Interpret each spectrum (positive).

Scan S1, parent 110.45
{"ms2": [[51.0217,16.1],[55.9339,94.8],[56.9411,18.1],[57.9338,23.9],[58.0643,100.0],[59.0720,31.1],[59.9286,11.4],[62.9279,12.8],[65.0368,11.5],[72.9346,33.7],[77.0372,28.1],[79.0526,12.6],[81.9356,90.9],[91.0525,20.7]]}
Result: Not annotated. tR 15.9 min.

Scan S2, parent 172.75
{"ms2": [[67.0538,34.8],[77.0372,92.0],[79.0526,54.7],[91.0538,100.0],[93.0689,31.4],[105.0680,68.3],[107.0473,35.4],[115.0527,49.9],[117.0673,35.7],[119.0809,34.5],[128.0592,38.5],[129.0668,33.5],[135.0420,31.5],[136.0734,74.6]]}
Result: Unassigned. tR 15.9 min.

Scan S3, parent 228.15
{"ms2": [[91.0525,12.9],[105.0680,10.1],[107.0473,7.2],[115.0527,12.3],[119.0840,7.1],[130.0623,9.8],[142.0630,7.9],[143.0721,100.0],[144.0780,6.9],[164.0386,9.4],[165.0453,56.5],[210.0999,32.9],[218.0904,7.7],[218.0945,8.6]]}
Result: Unassigned. tR 15.9 min.

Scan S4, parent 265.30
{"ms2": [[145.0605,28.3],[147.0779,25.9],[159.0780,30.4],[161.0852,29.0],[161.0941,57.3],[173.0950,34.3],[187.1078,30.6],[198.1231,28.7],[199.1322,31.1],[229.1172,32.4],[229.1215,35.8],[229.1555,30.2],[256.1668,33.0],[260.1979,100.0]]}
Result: Not annotated. tR 15.9 min.

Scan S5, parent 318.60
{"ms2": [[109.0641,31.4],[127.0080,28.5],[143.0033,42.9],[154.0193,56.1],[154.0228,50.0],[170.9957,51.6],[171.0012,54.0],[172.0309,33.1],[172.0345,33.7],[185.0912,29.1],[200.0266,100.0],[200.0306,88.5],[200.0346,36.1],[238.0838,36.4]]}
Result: No confident match or formula. tR 15.9 min.

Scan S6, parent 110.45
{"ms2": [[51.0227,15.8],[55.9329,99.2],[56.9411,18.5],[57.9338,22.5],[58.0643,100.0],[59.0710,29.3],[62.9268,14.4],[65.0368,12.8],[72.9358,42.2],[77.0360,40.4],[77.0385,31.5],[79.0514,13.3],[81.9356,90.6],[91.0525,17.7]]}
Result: No confident match or formula. tR 15.9 min.

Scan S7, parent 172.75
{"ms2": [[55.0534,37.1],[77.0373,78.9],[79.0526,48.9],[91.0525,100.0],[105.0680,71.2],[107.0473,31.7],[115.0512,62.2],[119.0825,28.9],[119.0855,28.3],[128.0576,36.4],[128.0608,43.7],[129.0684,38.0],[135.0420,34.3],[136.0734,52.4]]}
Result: No confident match or formula. tR 15.9 min.

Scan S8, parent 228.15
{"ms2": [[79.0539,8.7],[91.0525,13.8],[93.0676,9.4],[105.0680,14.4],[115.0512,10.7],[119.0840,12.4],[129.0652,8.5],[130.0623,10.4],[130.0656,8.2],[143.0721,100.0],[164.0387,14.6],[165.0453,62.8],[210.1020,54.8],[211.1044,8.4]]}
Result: Fragments with one fitting formula: 130.0656 C9H8N+, 79.0539 C6H7+. tR 15.9 min.

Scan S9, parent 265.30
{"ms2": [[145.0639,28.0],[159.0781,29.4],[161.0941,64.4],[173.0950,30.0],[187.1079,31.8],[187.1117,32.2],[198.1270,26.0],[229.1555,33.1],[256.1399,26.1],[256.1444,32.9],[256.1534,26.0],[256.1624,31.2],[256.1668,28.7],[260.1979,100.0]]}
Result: Not annotated. tR 15.9 min.

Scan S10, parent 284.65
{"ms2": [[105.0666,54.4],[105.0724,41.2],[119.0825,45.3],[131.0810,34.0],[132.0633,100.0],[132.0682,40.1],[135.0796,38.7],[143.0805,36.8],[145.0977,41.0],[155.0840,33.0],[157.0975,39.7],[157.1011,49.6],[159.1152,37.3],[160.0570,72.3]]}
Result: No confident match or formula. tR 15.9 min.

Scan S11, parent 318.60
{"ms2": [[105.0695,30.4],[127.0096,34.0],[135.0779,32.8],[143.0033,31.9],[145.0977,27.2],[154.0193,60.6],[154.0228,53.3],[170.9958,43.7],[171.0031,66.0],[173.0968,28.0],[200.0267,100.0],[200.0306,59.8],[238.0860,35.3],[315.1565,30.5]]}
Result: Fragments with one fitting formula: 105.0695 C8H9+. tR 15.9 min.

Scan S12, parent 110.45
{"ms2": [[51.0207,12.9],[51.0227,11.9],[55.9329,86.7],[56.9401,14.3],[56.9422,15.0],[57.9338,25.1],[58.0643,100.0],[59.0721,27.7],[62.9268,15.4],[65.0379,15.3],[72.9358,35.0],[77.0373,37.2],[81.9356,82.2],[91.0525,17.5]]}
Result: Not annotated. tR 15.9 min.

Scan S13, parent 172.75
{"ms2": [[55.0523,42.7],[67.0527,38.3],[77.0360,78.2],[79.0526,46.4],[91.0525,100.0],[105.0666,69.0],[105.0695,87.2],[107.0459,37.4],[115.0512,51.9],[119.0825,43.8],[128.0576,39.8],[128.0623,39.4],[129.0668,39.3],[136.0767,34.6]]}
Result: Unassigned. tR 15.9 min.

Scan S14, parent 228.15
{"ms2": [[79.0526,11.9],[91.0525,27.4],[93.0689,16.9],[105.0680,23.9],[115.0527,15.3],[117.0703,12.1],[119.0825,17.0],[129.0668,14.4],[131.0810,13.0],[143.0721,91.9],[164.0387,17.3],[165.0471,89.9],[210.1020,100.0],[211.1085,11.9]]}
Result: Fragments with one fitting formula: 117.0703 C9H9+. tR 15.9 min.

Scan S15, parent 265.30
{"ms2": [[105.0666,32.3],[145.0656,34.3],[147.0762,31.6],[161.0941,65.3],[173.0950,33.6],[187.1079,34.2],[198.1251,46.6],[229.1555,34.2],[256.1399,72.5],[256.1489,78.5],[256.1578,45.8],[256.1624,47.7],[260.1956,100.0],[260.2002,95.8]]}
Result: Unknown. tR 15.9 min.

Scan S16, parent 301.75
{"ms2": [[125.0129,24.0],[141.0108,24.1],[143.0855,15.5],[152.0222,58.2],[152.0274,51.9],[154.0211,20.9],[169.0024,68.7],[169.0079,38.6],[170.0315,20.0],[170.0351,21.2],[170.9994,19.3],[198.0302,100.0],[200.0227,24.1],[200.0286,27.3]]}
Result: Unknown. tR 15.9 min.

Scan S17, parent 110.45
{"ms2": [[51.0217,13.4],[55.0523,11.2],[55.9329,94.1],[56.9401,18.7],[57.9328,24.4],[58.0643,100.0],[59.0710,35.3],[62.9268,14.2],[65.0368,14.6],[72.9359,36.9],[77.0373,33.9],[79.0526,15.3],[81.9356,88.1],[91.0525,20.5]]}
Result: No confident match or formula. tR 15.9 min.

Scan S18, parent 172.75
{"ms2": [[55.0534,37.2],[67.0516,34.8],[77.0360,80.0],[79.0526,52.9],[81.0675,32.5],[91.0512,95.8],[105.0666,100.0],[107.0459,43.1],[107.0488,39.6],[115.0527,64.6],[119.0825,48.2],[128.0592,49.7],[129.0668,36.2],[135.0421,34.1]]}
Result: Unknown. tR 15.9 min.

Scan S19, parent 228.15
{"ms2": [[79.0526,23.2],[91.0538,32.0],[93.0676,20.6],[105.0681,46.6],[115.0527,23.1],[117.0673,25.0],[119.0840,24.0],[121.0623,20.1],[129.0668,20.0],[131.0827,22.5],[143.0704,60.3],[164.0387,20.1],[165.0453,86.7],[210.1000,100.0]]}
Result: Fragments with one fitting formula: 91.0538 C7H7+. Possible markers: 91.0538 (benzyl or tropylium). tR 15.9 min.

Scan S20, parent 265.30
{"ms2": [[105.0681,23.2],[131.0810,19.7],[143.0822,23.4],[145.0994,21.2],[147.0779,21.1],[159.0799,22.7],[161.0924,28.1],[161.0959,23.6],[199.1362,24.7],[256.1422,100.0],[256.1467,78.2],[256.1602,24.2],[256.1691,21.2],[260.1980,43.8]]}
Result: Not annotated. tR 15.9 min.

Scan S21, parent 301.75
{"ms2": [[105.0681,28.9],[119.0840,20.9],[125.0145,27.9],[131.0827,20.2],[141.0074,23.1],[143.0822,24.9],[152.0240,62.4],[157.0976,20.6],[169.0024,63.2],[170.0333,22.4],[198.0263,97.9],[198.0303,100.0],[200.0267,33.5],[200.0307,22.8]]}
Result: No confident match or formula. tR 15.9 min.

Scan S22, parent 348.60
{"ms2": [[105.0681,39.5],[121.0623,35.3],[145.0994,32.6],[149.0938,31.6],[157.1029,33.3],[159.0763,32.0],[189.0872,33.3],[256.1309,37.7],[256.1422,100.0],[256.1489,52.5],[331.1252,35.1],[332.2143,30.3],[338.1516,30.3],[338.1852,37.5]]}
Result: No confident match or formula. tR 15.9 min.

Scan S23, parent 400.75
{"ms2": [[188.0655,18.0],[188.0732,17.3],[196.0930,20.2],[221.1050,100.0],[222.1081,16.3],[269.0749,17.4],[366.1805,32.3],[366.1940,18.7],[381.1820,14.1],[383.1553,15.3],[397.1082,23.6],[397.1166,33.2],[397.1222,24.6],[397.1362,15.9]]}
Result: Not annotated. tR 15.9 min.

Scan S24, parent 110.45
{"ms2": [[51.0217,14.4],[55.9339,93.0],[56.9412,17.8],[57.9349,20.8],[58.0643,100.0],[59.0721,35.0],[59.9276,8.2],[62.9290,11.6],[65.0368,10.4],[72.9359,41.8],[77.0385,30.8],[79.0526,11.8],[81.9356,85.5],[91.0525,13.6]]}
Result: No annotation. tR 15.9 min.

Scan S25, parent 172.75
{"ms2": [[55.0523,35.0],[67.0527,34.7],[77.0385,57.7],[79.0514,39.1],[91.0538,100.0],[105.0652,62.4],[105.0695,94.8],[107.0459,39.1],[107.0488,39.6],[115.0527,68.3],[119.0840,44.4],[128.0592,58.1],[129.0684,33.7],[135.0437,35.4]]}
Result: Not annotated. tR 15.9 min.

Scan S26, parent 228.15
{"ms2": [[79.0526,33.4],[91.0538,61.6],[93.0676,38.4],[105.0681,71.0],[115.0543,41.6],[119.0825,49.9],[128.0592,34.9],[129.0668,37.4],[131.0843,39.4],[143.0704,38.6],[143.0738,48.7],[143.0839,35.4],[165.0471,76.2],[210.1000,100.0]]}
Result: Fragments with one fitting formula: 115.0543 C9H7+, 91.0538 C7H7+. Possible markers: 91.0538 (benzyl or tropylium). tR 15.9 min.

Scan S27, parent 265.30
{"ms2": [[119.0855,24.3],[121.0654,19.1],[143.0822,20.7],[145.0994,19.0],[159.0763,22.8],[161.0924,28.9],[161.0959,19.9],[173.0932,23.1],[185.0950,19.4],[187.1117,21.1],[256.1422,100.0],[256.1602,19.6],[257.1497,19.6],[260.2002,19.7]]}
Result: No confident match or formula. tR 15.9 min.

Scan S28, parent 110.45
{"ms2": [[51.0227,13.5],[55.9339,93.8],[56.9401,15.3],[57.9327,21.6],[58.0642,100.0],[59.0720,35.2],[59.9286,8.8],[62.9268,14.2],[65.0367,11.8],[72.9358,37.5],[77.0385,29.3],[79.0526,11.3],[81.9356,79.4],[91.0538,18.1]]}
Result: No confident match or formula. tR 15.9 min.

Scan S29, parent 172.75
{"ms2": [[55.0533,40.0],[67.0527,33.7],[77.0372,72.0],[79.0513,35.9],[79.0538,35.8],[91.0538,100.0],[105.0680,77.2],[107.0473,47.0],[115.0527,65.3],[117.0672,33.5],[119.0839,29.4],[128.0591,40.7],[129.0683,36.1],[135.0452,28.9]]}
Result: Unknown. tR 15.9 min.

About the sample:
Study organism: Water
Study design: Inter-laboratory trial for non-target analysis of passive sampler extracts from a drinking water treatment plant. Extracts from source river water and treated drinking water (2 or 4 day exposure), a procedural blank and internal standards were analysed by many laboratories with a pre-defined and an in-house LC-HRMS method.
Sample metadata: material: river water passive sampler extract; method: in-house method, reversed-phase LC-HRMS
